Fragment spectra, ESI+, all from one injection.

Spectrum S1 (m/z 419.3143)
strong (>30%): 149.0232 [C8H5O3+] 195.0351 275.1645 [C17H23O3+ (C9H20O lost)] 419.3167 [C26H43O4+ (precursor)]
medium (5-30%): 57.0724 71.0861 [C5H11+] 85.1022 [C6H13+] 116.9684 127.1480 [C9H19+] 217.0145 293.1876 314.9734 358.9750 402.3289
Interpretation: C26H43O4+; most likely C26H42O4 as [M+H]+. No structure assigned. Likely class: Benzene and substituted derivatives. RT 11.9 min.
Possible structures for C26H42O4 [M+H]+ (probability): Diisononyl phthalate, CC(C)CCCCCCOC(=O)c1ccccc1C(=O)OCCCCCCC(C)C 0.21; 2-(15-methylheptadecoxycarbonyl)benzoic acid, CCC(C)CCCCCCCCCCCCCCOC(=O)c1ccccc1C(=O)O 0.10; bis(4,5-dimethylheptyl) benzene-1,2-dicarboxylate, CCC(C)C(C)CCCOC(=O)c1ccccc1C(=O)OCCCC(C)C(C)CC 0.07; bis(4,6-dimethylheptyl) benzene-1,2-dicarboxylate, CC(C)CC(C)CCCOC(=O)c1ccccc1C(=O)OCCCC(C)CC(C)C 0.07; bis(4,5,5-trimethylhexyl) benzene-1,2-dicarboxylate, CC(CCCOC(=O)c1ccccc1C(=O)OCCCC(C)C(C)(C)C)C(C)(C)C 0.05; other 0.50

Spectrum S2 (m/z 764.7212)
strong (>30%): 369.3503 [C27H45+] 381.3518 [C28H45+] 764.7212 [C52H94NO2+ (precursor)]
medium (5-30%): 287.2735 [C21H35+] 383.3680 [C28H47+] 579.5263 747.6936
weak (<5%): 215.1811 [C16H23+] 217.1910 273.2617 299.2753 301.2836 367.3353 [C27H43+] 368.1662
Interpretation: [M+NH4]+ of C52H90O2; probably SE 28:1/24:2, CCCCCC=CCC=CCCCCCCCCCCCCCC(=O)OC1CCC2(C)C(=CCC3C2CCC2(C)C(C(C)CCC(C)C(C)C)CCC32)C1 or a near isomer. RT 11.9 min.
Possible structures for C52H90O2 [M+NH4]+ (probability): SE 28:1/24:2, CCCCCC=CCC=CCCCCCCCCCCCCCC(=O)OC1CCC2(C)C(=CCC3C2CCC2(C)C(C(C)CCC(C)C(C)C)CCC32)C1 0.35; other 0.65

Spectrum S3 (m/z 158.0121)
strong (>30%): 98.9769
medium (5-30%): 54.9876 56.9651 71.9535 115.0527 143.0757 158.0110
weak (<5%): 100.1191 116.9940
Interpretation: Reads as inorganic or metal-containing ion. RT 11.9 min.

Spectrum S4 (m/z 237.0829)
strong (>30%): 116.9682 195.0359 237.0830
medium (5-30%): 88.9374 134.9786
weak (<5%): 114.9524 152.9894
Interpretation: Likely calcium adduct ion: CaC8H21O3S+. RT 11.9 min.

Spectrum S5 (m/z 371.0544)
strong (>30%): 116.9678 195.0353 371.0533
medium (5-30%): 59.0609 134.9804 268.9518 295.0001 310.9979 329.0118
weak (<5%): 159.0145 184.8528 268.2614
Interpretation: Reads as metal adduct ion. RT 11.9 min.

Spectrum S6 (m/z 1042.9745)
strong (>30%): 743.6869 [C49H91O4+] 1042.9688 [C67H128NO6+ (precursor)]
medium (5-30%): 603.5322 [C39H71O4+] 631.5649 [C41H75O4+] 715.6534 771.7159 [C50H93NO4+•]
weak (<5%): 575.5016 [C37H67O4+] 577.5139 629.5466 [C41H73O4+] 659.5922 687.6247 [C45H83O4+] 717.6697 769.7040 [C51H93O4+] 1025.9417 [C67H125O6+ (NH3 lost)]
Interpretation: Ion formula probably C67H128NO6+. RT 11.9 min.

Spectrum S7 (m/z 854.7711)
strong (>30%): 369.3502 [C27H45+] 854.7590
medium (5-30%): 837.7453 [C59H97O2+ (NH3 lost)]
Interpretation: A weak lead: CE 32:6, C59H96O2, [M+NH4]+. RT 12.0 min.

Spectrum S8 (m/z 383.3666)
strong (>30%): 383.3656 [C28H47+ (precursor)]
medium (5-30%): 301.2867 313.2887 [C23H37+ (C5H10 lost)]
weak (<5%): 81.0711 [C6H9+] 95.0868 [C7H11+] 123.1173 [C9H15+] 133.1007 [C10H13+] 135.1190 175.1480 [C13H19+] 189.1628 [C14H21+ (C14H26 lost)] 229.1928 271.2442 [C20H31+ (C8H16 lost)] 287.2728 [C21H35+ (C7H12 lost)] 301.2152
Interpretation: Ion formula probably C28H47+. RT 12.3 min.

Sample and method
Organism: Homo sapiens
Method: positive mode QTOF
Material: cultured liver cells
Strain: HepG2
Study: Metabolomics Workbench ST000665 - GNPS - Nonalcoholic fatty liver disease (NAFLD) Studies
